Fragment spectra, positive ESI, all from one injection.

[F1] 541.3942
**strong (> 50 %)** 59.0499 [C3H7O+]
**medium (10–50 %)** 57.0344 [C3H5O+], 69.0706 [C5H9+], 90.9771, 101.0601 [C5H9O2+], 104.1073, 117.0913 [C6H13O2+], 462.3355
**weak (≤ 10 %)** 89.0602 [C4H9O2+], 184.0735
Assignment: Likely PPG (9), CC(O)COC(C)COC(C)COC(C)COC(C)COC(C)COC(C)COC(C)COC(C)CO or a close isomer (C27H56O10, [M+H]+). Likely class: Organooxygen compounds. Confidence 0.77. tR 3799 s.
Structure candidates for C27H56O10 [M+H]+, most likely first: PPG (9), CC(O)COC(C)COC(C)COC(C)COC(C)COC(C)COC(C)COC(C)COC(C)CO: 35%; something else: 65%

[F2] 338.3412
**strong (> 50 %)** 57.0706 [C4H9+], 60.0815 [C3H10N+], 69.0704 [C5H9+], 83.0861 [C6H11+], 95.0859 [C7H11+], 97.1015 [C7H13+], 109.1012 [C8H13+], 135.1170 [C10H15+], 270.8769, 300.8689
Assignment: Composition C22H44NO+; not identified further. Confidence 1.00. tR 3801 s.

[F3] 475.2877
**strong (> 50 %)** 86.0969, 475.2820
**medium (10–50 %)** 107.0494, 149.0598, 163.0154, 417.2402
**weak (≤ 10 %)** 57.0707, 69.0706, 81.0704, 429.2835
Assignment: Neutral losses: CH2O2 to 429.2835. Fragments with one fitting formula: 107.0494 C7H7O+, 86.0969 C5H12N+, 81.0704 C6H9+, 69.0706 C5H9+, 57.0707 C4H9+. tR 3808 s.

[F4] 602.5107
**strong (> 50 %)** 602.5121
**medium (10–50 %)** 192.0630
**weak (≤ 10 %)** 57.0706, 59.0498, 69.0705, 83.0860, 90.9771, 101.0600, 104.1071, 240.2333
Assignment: Fragments with one fitting formula: 104.1071 C5H14NO+, 101.0600 C5H9O2+, 83.0860 C6H11+, 69.0705 C5H9+, 59.0498 C3H7O+, 57.0706 C4H9+. tR 3810 s.

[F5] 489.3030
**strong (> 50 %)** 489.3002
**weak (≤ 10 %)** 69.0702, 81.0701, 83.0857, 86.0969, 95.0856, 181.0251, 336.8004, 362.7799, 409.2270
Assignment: Fragments with one fitting formula: 95.0856 C7H11+, 86.0969 C5H12N+, 83.0857 C6H11+, 81.0701 C6H9+, 69.0702 C5H9+. tR 3812 s.

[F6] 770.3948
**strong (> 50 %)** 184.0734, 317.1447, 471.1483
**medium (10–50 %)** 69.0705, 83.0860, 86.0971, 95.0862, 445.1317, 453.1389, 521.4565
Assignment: Fragments with one fitting formula: 95.0862 C7H11+, 86.0971 C5H12N+, 83.0860 C6H11+, 69.0705 C5H9+. tR 3816 s.

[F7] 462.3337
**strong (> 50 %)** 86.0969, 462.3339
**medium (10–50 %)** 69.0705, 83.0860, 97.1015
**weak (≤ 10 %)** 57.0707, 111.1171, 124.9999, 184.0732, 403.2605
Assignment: Fragments with one fitting formula: 111.1171 C8H15+, 97.1015 C7H13+, 86.0969 C5H12N+, 83.0860 C6H11+, 69.0705 C5H9+, 57.0707 C4H9+. Candidate ion formulas, none certain: C24H49NO5P+ (100% of fragment height). tR 3821 s.

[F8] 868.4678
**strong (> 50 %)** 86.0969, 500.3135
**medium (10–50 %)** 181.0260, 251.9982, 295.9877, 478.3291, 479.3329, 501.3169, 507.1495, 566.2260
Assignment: Fragments with one fitting formula: 86.0969 C5H12N+. tR 3823 s.

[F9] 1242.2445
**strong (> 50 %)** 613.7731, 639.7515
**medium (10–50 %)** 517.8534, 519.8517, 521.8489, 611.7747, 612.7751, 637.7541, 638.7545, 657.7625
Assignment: Not annotated. tR 3824 s.

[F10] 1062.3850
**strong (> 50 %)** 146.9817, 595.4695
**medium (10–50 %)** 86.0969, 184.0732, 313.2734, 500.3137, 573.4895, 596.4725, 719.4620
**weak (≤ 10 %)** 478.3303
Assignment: Fragments with one fitting formula: 86.0969 C5H12N+. tR 3837 s.

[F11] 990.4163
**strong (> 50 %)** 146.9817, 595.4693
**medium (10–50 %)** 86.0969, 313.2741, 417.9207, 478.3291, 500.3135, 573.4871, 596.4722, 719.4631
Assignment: Fragments with one fitting formula: 86.0969 C5H12N+. tR 3838 s.

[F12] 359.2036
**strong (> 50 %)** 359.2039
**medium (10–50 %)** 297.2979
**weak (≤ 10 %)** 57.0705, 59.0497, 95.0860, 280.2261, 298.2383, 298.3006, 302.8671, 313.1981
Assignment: Tentative composition C16H32NaO7+. This spectrum alone may not be enough to confirm it. tR 3846 s.

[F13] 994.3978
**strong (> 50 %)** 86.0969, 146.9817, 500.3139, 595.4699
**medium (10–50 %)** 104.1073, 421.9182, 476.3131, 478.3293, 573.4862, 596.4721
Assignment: Fragments with one fitting formula: 104.1073 C5H14NO+, 86.0969 C5H12N+. Possible markers: 104.1073 (choline). tR 3848 s.

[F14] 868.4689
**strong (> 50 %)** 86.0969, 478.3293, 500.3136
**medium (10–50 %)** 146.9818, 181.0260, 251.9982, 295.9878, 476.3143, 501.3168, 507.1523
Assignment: Fragments with one fitting formula: 86.0969 C5H12N+. tR 3852 s.

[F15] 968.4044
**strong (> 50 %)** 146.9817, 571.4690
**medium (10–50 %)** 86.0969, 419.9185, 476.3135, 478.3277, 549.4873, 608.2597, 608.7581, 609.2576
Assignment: Fragments with one fitting formula: 86.0969 C5H12N+. tR 3854 s.

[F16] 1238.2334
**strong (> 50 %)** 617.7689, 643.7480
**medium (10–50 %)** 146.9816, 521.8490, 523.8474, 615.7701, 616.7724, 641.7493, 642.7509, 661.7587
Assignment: Unknown. tR 3859 s.

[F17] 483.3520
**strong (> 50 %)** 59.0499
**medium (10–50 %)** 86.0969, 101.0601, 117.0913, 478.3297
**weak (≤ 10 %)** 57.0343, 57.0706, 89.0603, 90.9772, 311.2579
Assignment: Fragments with one fitting formula: 117.0913 C6H13O2+, 101.0601 C5H9O2+, 89.0603 C4H9O2+, 86.0969 C5H12N+, 59.0499 C3H7O+, 57.0706 C4H9+, 57.0343 C3H5O+. tR 3861 s.

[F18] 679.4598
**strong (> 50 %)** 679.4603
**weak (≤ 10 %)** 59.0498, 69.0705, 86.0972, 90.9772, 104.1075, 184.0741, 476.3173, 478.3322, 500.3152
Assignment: Fragments with one fitting formula: 104.1075 C5H14NO+, 86.0972 C5H12N+, 69.0705 C5H9+, 59.0498 C3H7O+. Possible markers: 104.1075 (choline). tR 3864 s.

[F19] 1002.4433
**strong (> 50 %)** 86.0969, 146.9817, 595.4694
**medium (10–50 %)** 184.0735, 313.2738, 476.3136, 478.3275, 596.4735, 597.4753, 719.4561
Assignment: Fragments with one fitting formula: 86.0969 C5H12N+. tR 3867 s.

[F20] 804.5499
**strong (> 50 %)** 146.9817 [C2H5NaO4P+], 621.4847
**medium (10–50 %)** 86.0969 [C5H12N+], 599.5032, 622.4880
**weak (≤ 10 %)** 81.0704 [C6H9+], 95.0860 [C7H11+], 121.1010 [C9H13+], 184.0735, 491.2507
Assignment: A weak lead: PC 36:4, C44H80NO8P, [M+Na]+. Confidence 0.58. tR 3870 s.

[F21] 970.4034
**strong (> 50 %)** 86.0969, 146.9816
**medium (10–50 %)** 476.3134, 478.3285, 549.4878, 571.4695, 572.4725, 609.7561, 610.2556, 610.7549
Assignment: Fragments with one fitting formula: 86.0969 C5H12N+. tR 3875 s.

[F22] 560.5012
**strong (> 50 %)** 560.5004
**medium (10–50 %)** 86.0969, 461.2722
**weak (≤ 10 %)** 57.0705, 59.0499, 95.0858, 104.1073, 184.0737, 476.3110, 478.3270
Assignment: Fragments with one fitting formula: 104.1073 C5H14NO+, 95.0858 C7H11+, 86.0969 C5H12N+, 59.0499 C3H7O+, 57.0705 C4H9+. Possible markers: 104.1073 (choline). tR 3877 s.

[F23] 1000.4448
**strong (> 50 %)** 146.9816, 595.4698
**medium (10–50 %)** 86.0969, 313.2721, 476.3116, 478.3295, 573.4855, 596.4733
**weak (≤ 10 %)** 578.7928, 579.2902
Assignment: Fragments with one fitting formula: 86.0969 C5H12N+. tR 3877 s.

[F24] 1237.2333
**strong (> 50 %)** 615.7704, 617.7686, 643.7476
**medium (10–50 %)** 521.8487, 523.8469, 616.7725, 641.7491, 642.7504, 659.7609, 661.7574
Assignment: No confident match or formula. tR 3879 s.

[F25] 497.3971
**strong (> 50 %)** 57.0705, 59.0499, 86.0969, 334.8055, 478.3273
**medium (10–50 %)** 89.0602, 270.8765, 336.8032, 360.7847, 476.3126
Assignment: Fragments with one fitting formula: 89.0602 C4H9O2+, 86.0969 C5H12N+, 59.0499 C3H7O+, 57.0705 C4H9+. Possible markers: 89.0602 (polyethylene glycol unit). tR 3880 s.

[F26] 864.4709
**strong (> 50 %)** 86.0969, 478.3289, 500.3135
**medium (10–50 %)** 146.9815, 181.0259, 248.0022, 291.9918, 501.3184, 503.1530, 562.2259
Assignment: Fragments with one fitting formula: 86.0969 C5H12N+. tR 3883 s.

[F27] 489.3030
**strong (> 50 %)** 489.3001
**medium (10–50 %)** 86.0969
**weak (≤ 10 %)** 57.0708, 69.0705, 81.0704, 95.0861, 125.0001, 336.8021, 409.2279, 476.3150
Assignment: Fragments with one fitting formula: 95.0861 C7H11+, 86.0969 C5H12N+, 81.0704 C6H9+, 69.0705 C5H9+. tR 3892 s.

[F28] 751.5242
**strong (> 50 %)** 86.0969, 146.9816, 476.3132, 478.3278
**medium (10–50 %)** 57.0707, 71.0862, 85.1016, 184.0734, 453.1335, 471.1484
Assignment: Fragments with one fitting formula: 86.0969 C5H12N+, 85.1016 C6H13+, 71.0862 C5H11+, 57.0707 C4H9+. tR 3904 s.

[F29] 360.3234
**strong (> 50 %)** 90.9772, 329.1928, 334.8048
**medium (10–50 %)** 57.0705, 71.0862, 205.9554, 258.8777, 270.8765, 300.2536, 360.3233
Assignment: Composition C22H43NNaO+; not identified further. This ion alone may not settle the call. tR 3905 s.

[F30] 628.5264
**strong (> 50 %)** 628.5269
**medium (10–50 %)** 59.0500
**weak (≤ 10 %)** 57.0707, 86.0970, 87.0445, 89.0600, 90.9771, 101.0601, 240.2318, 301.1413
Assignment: Fragments with one fitting formula: 101.0601 C5H9O2+, 89.0600 C4H9O2+, 87.0445 C4H7O2+, 86.0970 C5H12N+, 59.0500 C3H7O+, 57.0707 C4H9+. Possible markers: 89.0600 (polyethylene glycol unit). tR 3906 s.

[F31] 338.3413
**strong (> 50 %)** 69.0704 [C5H9+], 83.0861 [C6H11+], 95.0858 [C7H11+], 97.1014 [C7H13+], 135.1167 [C10H15+], 256.8778, 300.8682
**medium (10–50 %)** 57.0706 [C4H9+], 60.0815 [C3H10N+], 81.0704 [C6H9+]
Assignment: Composition C22H44NO+; not identified further. Confidence 0.99. tR 3912 s.

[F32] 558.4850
**strong (> 50 %)** 59.0500 [C3H7O+], 558.4855 [C34H65NNaO3+ precursor]
**medium (10–50 %)** 86.0969 [C5H12N+], 117.0912 [C6H13O2+]
**weak (≤ 10 %)** 57.0343 [C3H5O+], 57.0706 [C4H9+], 83.0861 [C6H11+], 95.0860 [C7H11+], 104.1074 [C5H14NO+], 175.1333 [C9H19O3+]
Assignment: Likely the lipid Cer 34:2;O2 (C34H65NO3, [M+Na]+). This ion alone may not settle the call. Confidence 0.73. tR 3917 s.

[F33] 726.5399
**strong (> 50 %)** 57.0707 [C4H9+], 86.0969 [C5H12N+], 146.9815 [C2H5NaO4P+]
**medium (10–50 %)** 71.0862 [C5H11+], 85.1018 [C6H13+], 184.0731, 319.1414, 447.1834, 521.4956 [C34H65O3+], 667.4638
Assignment: Likely formula C39H78NO7P ([M+Na]+, ion C39H78NNaO7P+). Likely class: Glycerophospholipids. Confidence 0.90. tR 3918 s.

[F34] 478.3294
**strong (> 50 %)** 86.0969 [C5H12N+], 478.3286 [C24H49NO6P+ precursor]
**medium (10–50 %)** 163.0152 [C5H8O4P+], 419.2550 [C21H40O6P+ (C3H9N lost)]
**weak (≤ 10 %)** 87.1001, 95.0859 [C7H11+], 124.9998 [C2H6O4P+], 181.0259 [C5H10O5P+], 184.0731 [C5H15NO4P+], 420.2586
Assignment: A weak lead: LPC 16:0, C24H50NO7P, [M+H-H2O]+. Confidence 0.57. tR 3925 s.

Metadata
Species: Bathymodiolus azoricus
Mass spectrometer: Q Exactive
Preparation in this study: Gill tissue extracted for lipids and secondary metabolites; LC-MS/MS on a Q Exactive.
Material: gill tissue
Data set: Bathymodiolus comp
